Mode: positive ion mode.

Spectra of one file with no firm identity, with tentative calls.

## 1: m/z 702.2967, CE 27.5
85.029 6 C4H5O2+
91.055 5 C7H7+
103.055 5 C8H7+
108.081 9
119.049 6 C8H7O+
131.049 15 C9H7O+
137.060 26 C8H9O2+
151.076 38 C9H11O2+
163.075 19 C10H11O2+
177.091 9 C11H13O2+
181.050 6 C9H9O4+
189.091 11 C12H13O2+
195.081 7 C14H11O+
227.107 10 C15H15O2+
253.122 5 C17H17O2+
255.102 11 C16H15O3+
285.113 8 C17H17O4+
287.128 18 C17H19O4+
313.143 15 C19H21O4+
314.123 7
331.154 100 C19H23O5+
332.158 5
Which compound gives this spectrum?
Ion C32H48NO16+, likely [M+NH4]+ of C32H44O16; structure open. Likely class: 2-arylbenzofuran flavonoids.

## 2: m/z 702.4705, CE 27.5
60.082 6 C3H10N+
86.097 28 C5H12N+
125.000 18 C2H6O4P+
184.073 100 C5H15NO4P+
702.469 10 precursor
Which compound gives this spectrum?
Tentative composition C37H69NO9P+.

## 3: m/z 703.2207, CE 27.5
81.034 1 C5H5O+
81.071 1 C6H9+
93.071 1 C7H9+
107.011 1 C4H4NaO2+
107.086 1 C8H11+
135.081 1 C9H11O+
137.059 2 C8H9O2+
163.039 4 C9H7O3+
164.043 1
201.053 1 C10H10NaO3+
202.024 1 C9H7NaO4+•
216.075 3 C11H13NaO3+•
271.061 1 C15H11O5+
347.074 3 C15H16NaO8+
363.070 1 C15H16NaO9+
365.084 6
407.096 2 C17H20NaO10+
421.110 2 C18H22NaO10+
493.132 2 C21H26NaO12+
509.127 6 C21H26NaO13+
541.104 1
703.220 100 precursor
What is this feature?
Ion C32H40NaO16+, likely [M+Na]+ of C32H40O16; structure open. Likely class: Organooxygen compounds.
